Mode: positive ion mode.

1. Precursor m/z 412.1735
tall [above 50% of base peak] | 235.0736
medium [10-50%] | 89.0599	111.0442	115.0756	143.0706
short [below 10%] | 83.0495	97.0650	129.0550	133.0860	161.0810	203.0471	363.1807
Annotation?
Tentative composition C17H31ClNO8+. Retention time: 9.6 min.
Peak assignments: 235.0736 C10H16ClO4+; 203.0471 C9H12ClO3+; 161.0810 C7H13O4+; 143.0706 C7H11O3+; 133.0860 C6H13O3+; 129.0550 C6H9O3+; 115.0756 C6H11O2+; 111.0442 C6H7O2+; 97.0650 C6H9O+; 89.0599 C4H9O2+; 83.0495 C5H7O+

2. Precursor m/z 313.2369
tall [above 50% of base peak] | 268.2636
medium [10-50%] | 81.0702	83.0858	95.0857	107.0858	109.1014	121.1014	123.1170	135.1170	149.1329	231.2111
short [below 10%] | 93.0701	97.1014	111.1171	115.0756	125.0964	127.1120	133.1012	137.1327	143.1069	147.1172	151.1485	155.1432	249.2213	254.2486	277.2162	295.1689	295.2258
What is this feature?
Ion formula C18H33O4+; adduct and structure open. Retention time: 9.6 min.
Peak assignments: 277.2162 C18H29O2+; 249.2213 C17H29O+; 231.2111 C17H27+; 155.1432 C10H19O+; 151.1485 C11H19+; 149.1329 C11H17+; 147.1172 C11H15+; 143.1069 C8H15O2+; 137.1327 C10H17+; 135.1170 C10H15+; 133.1012 C10H13+; 127.1120 C8H15O+; 125.0964 C8H13O+; 123.1170 C9H15+; 121.1014 C9H13+; 115.0756 C6H11O2+; 111.1171 C8H15+; 109.1014 C8H13+; 107.0858 C8H11+; 97.1014 C7H13+; 95.0857 C7H11+; 93.0701 C7H9+; 83.0858 C6H11+; 81.0702 C6H9+

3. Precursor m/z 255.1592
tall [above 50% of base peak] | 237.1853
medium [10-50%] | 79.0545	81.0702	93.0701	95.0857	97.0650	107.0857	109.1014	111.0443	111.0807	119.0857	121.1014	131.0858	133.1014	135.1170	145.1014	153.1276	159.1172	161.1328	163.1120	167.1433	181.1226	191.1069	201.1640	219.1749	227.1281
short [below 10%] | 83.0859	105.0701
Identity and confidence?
Ion formula C14H23O4+; adduct and structure open. Retention time: 9.7 min.
Peak assignments: 227.1281 C12H19O4+; 191.1069 C12H15O2+; 181.1226 C11H17O2+; 167.1433 C11H19O+; 163.1120 C11H15O+; 161.1328 C12H17+; 159.1172 C12H15+; 153.1276 C10H17O+; 145.1014 C11H13+; 135.1170 C10H15+; 133.1014 C10H13+; 131.0858 C10H11+; 121.1014 C9H13+; 119.0857 C9H11+; 111.0807 C7H11O+; 111.0443 C6H7O2+; 109.1014 C8H13+; 107.0857 C8H11+; 105.0701 C8H9+; 97.0650 C6H9O+; 95.0857 C7H11+; 93.0701 C7H9+; 83.0859 C6H11+; 81.0702 C6H9+; 79.0545 C6H7+

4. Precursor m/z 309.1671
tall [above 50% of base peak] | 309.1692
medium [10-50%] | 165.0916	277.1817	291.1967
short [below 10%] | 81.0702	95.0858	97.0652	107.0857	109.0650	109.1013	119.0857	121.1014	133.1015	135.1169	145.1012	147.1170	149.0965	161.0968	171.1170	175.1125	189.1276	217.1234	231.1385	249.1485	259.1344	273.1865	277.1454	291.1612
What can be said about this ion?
Tentative composition C15H26NaO5+. Retention time: 9.7 min.
Peak assignments: 309.1692 C15H26NaO5+ precursor; 249.1485 C15H21O3+; 231.1385 C15H19O2+; 217.1234 C14H17O2+; 189.1276 C13H17O+; 175.1125 C12H15O+; 171.1170 C13H15+; 165.0916 C10H13O2+; 161.0968 C11H13O+; 149.0965 C10H13O+; 147.1170 C11H15+; 145.1012 C11H13+; 135.1169 C10H15+; 133.1015 C10H13+; 121.1014 C9H13+; 119.0857 C9H11+; 109.1013 C8H13+; 109.0650 C7H9O+; 107.0857 C8H11+; 97.0652 C6H9O+; 95.0858 C7H11+; 81.0702 C6H9+

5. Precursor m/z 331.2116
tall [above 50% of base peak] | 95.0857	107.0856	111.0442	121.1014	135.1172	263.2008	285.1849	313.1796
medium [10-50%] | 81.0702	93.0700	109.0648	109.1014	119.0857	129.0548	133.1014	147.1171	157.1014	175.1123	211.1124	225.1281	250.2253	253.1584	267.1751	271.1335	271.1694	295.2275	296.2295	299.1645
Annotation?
C17H31O6+; most likely C17H30O6 as [M+H]+. No structure assigned. Retention time: 9.7 min.
Peak assignments: 175.1123 C12H15O+; 157.1014 C12H13+; 147.1171 C11H15+; 135.1172 C10H15+; 133.1014 C10H13+; 129.0548 C6H9O3+; 121.1014 C9H13+; 119.0857 C9H11+; 111.0442 C6H7O2+; 109.1014 C8H13+; 109.0648 C7H9O+; 107.0856 C8H11+; 95.0857 C7H11+; 93.0700 C7H9+; 81.0702 C6H9+

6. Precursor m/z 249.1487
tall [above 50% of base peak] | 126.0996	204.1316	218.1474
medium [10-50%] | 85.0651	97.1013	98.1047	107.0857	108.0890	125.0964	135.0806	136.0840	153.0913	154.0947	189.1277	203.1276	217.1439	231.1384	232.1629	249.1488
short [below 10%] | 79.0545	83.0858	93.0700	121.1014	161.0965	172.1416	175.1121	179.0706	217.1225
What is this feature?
C15H21O3+; most likely C15H20O3 as [M+H]+. No structure assigned. Some main peaks are unassigned, so the spectrum may be mixed. Retention time: 9.8 min.

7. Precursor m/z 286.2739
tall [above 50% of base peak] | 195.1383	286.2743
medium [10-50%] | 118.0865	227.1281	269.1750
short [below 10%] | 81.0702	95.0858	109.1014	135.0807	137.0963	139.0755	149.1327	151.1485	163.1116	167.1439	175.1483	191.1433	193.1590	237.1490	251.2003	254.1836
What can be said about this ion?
Tentative composition C17H36NO2+. Retention time: 9.8 min.

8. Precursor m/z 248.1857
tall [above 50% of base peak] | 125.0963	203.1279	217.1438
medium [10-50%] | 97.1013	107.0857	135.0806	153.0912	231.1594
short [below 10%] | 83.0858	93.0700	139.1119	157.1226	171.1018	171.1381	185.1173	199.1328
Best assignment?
[M+NH4]+ of C12H22O4; a weak lead is 9-O-ethyl 1-O-methyl nonanedioate, CCOC(=O)CCCCCCCC(=O)OC or something close to it. Class: Fatty Acyls. Retention time: 9.8 min.
Ranked candidates for C12H22O4 [M+NH4]+: 0.22 9-O-ethyl 1-O-methyl nonanedioate, CCOC(=O)CCCCCCCC(=O)OC; 0.05 10-ethoxy-10-oxodecanoic acid, CCOC(=O)CCCCCCCCC(=O)O; 0.73 other
Peak assignments: 231.1594 C12H23O4+; 217.1438 C11H21O4+; 203.1279 C10H19O4+; 199.1328 C11H19O3+; 185.1173 C10H17O3+; 171.1381 C10H19O2+; 171.1018 C9H15O3+; 157.1226 C9H17O2+; 153.0912 C9H13O2+; 139.1119 C9H15O+; 135.0806 C9H11O+; 125.0963 C8H13O+; 107.0857 C8H11+; 97.1013 C7H13+; 93.0700 C7H9+; 83.0858 C6H11+

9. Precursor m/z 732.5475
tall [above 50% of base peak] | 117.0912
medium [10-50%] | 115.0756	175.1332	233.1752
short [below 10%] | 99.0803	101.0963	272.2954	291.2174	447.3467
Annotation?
Likely PPG (12), CC(O)COC(C)COC(C)COC(C)COC(C)COC(C)COC(C)COC(C)COC(C)COC(C)COC(C)COC(C)CO (C36H74O13, [M+NH4]+). Class: Organooxygen compounds. Retention time: 9.8 min.
Ranked candidates for C36H74O13 [M+NH4]+: 0.89 PPG (12), CC(O)COC(C)COC(C)COC(C)COC(C)COC(C)COC(C)COC(C)COC(C)COC(C)COC(C)COC(C)CO; 0.11 other
Peak assignments: 291.2174 C15H31O5+; 272.2954 C17H38NO+; 233.1752 C12H25O4+; 175.1332 C9H19O3+; 117.0912 C6H13O2+; 115.0756 C6H11O2+; 101.0963 C6H13O+; 99.0803 C6H11O+

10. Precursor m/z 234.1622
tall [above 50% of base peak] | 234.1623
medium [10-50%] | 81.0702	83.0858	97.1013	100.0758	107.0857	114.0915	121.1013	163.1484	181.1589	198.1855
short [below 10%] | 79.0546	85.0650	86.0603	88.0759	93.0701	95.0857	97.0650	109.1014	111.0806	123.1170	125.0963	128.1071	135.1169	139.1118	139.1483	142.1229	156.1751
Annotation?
Tentative composition C12H25ClNO+. Retention time: 9.8 min.
Peak assignments: 234.1623 C12H25ClNO+ precursor; 198.1855 C12H24NO+; 156.1751 C10H22N+; 142.1229 C8H16NO+; 139.1483 C10H19+; 128.1071 C7H14NO+; 125.0963 C8H13O+; 123.1170 C9H15+; 121.1013 C9H13+; 114.0915 C6H12NO+; 111.0806 C7H11O+; 109.1014 C8H13+; 107.0857 C8H11+; 100.0758 C5H10NO+; 97.1013 C7H13+; 97.0650 C6H9O+; 95.0857 C7H11+; 93.0701 C7H9+; 88.0759 C4H10NO+; 86.0603 C4H8NO+; 85.0650 C5H9O+; 83.0858 C6H11+; 81.0702 C6H9+; 79.0546 C6H7+

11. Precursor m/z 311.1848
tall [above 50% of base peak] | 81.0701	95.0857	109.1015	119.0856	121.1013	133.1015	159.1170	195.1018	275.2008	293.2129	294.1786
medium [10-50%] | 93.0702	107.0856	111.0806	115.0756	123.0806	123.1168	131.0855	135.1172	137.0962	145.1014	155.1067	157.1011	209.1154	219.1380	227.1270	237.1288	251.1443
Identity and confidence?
Tentative composition C17H27O5+. Another ion of the same compound would help confirm this. Retention time: 9.8 min.
Peak assignments: 219.1380 C14H19O2+; 195.1018 C11H15O3+; 159.1170 C12H15+; 157.1011 C12H13+; 155.1067 C9H15O2+; 145.1014 C11H13+; 137.0962 C9H13O+; 135.1172 C10H15+; 133.1015 C10H13+; 131.0855 C10H11+; 123.1168 C9H15+; 123.0806 C8H11O+; 121.1013 C9H13+; 119.0856 C9H11+; 115.0756 C6H11O2+; 111.0806 C7H11O+; 109.1015 C8H13+; 107.0856 C8H11+; 95.0857 C7H11+; 93.0702 C7H9+; 81.0701 C6H9+

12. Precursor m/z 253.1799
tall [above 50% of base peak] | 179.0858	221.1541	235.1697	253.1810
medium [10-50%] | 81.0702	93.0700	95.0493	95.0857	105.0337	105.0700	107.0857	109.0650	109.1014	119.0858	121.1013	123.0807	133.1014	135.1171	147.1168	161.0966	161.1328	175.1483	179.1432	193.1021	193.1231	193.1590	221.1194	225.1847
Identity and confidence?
Ion formula C15H25O3+; adduct and structure open. Retention time: 9.9 min.
Peak assignments: 253.1810 C15H25O3+ precursor; 235.1697 C15H23O2+; 225.1847 C14H25O2+; 221.1541 C14H21O2+; 193.1590 C13H21O+; 193.1231 C12H17O2+; 179.1432 C12H19O+; 175.1483 C13H19+; 161.1328 C12H17+; 147.1168 C11H15+; 135.1171 C10H15+; 133.1014 C10H13+; 123.0807 C8H11O+; 121.1013 C9H13+; 119.0858 C9H11+; 109.1014 C8H13+; 109.0650 C7H9O+; 107.0857 C8H11+; 105.0700 C8H9+; 105.0337 C7H5O+; 95.0857 C7H11+; 95.0493 C6H7O+; 93.0700 C7H9+; 81.0702 C6H9+

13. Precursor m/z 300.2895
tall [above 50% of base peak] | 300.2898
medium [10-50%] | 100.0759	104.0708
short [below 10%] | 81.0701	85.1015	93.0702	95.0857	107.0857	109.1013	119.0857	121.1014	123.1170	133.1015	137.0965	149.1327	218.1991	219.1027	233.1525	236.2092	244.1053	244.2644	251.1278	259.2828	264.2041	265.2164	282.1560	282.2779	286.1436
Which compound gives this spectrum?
C18H38NO2+; most likely C18H37NO2 as [M+H]+. No structure assigned. This scan alone may not settle the call. Retention time: 9.9 min.
Peak assignments: 300.2898 C18H38NO2+ precursor; 244.2644 C15H34NO+; 149.1327 C11H17+; 137.0965 C9H13O+; 133.1015 C10H13+; 123.1170 C9H15+; 121.1014 C9H13+; 119.0857 C9H11+; 109.1013 C8H13+; 107.0857 C8H11+; 104.0708 C4H10NO2+; 100.0759 C5H10NO+; 95.0857 C7H11+; 93.0702 C7H9+; 85.1015 C6H13+; 81.0701 C6H9+

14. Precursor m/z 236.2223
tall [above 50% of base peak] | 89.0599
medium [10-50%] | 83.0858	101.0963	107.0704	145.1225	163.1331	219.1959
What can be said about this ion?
Likely 1-[2-(2-butoxyethoxy)ethoxy]butane, CCCCOCCOCCOCCCC (C12H26O3, [M+NH4]+). Retention time: 9.9 min.
Ranked candidates for C12H26O3 [M+NH4]+: 0.80 1-[2-(2-butoxyethoxy)ethoxy]butane, CCCCOCCOCCOCCCC; 0.20 other
Peak assignments: 219.1959 C12H27O3+; 163.1331 C8H19O3+ (*OCCOCCOCCCC); 107.0704 C4H11O3+; 101.0963 C6H13O+ (*CCOCCCC); 83.0858 C6H11+

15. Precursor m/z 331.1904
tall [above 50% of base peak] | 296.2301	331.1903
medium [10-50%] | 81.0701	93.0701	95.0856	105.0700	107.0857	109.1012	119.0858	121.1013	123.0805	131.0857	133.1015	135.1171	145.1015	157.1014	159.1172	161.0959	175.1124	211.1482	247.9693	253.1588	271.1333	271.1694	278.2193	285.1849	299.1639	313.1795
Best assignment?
Ion formula C20H27O4+; adduct and structure open. Retention time: 9.9 min.
Peak assignments: 331.1903 C20H27O4+ precursor; 313.1795 C20H25O3+; 299.1639 C19H23O3+; 285.1849 C19H25O2+; 271.1694 C18H23O2+; 271.1333 C17H19O3+; 253.1588 C18H21O+; 211.1482 C16H19+; 175.1124 C12H15O+; 161.0959 C11H13O+; 159.1172 C12H15+; 157.1014 C12H13+; 145.1015 C11H13+; 135.1171 C10H15+; 133.1015 C10H13+; 131.0857 C10H11+; 123.0805 C8H11O+; 121.1013 C9H13+; 119.0858 C9H11+; 109.1012 C8H13+; 107.0857 C8H11+; 105.0700 C8H9+; 95.0856 C7H11+; 93.0701 C7H9+; 81.0701 C6H9+

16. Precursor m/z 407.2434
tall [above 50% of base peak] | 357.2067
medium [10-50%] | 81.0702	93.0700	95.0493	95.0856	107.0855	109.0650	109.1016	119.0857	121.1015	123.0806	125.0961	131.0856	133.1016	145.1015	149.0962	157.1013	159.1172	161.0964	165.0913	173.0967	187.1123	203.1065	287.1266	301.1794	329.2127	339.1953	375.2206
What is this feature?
C23H35O6+; most likely C23H34O6 as [M+H]+. No structure assigned. Retention time: 9.9 min.
Peak assignments: 357.2067 C22H29O4+; 339.1953 C22H27O3+; 329.2127 C21H29O3+; 301.1794 C19H25O3+; 203.1065 C13H15O2+; 187.1123 C13H15O+; 173.0967 C12H13O+; 165.0913 C10H13O2+; 161.0964 C11H13O+; 159.1172 C12H15+; 157.1013 C12H13+; 149.0962 C10H13O+; 145.1015 C11H13+; 133.1016 C10H13+; 131.0856 C10H11+; 125.0961 C8H13O+; 123.0806 C8H11O+; 121.1015 C9H13+; 119.0857 C9H11+; 109.1016 C8H13+; 109.0650 C7H9O+; 107.0855 C8H11+; 95.0856 C7H11+; 95.0493 C6H7O+; 93.0700 C7H9+; 81.0702 C6H9+

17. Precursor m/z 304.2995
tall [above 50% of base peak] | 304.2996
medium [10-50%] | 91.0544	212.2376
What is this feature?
Benzododecinium, CCCCCCCCCCCC[N+](C)(C)Cc1ccccc1 or a close isomer (C21H38N, [M]+). Class: Benzene and substituted derivatives. Retention time: 10.0 min.
Ranked candidates for C21H38N [M]+: 0.97 Benzododecinium, CCCCCCCCCCCC[N+](C)(C)Cc1ccccc1; 0.03 other
Peak assignments: 304.2996 C21H38N+ precursor; 212.2376 C14H30N+; 91.0544 C7H7+

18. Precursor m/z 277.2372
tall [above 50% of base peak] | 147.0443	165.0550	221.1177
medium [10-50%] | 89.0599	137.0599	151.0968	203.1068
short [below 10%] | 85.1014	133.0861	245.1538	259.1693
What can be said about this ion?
Ion formula C15H33O4+; adduct and structure open. Some main peaks are unassigned, so the spectrum may be mixed. Retention time: 10.0 min.

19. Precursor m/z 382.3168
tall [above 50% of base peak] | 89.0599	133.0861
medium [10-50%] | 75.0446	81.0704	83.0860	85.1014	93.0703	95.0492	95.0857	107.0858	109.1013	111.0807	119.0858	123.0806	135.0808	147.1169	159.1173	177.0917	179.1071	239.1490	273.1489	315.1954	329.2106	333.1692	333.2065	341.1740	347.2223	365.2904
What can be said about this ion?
Precursor loses NH3 to 365.2904. By mass alone: 159.1173 C12H15+, 147.1169 C11H15+, 135.0808 C9H11O+, 133.0861 C6H13O3+, 123.0806 C8H11O+, 119.0858 C9H11+, 111.0807 C7H11O+, 109.1013 C8H13+, 107.0858 C8H11+, 95.0857 C7H11+, 95.0492 C6H7O+, 93.0703 C7H9+, 89.0599 C4H9O2+, 85.1014 C6H13+, 83.0860 C6H11+, 81.0704 C6H9+, 75.0446 C3H7O2+. Possible markers: 133.0861 (polyethylene glycol unit), 89.0599 (polyethylene glycol unit). No formula scored well. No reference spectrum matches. Retention time: 10.0 min.

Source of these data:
Source given for the study: environmental samples
Instrument: Q-Exactive
Preparation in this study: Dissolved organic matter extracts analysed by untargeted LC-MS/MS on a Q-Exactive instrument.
This injection: method: Q-Exactive LC-MS/MS; material: seawater dissolved organic matter extract
Dataset: DOM Scripps Pier - 02162016
MassIVE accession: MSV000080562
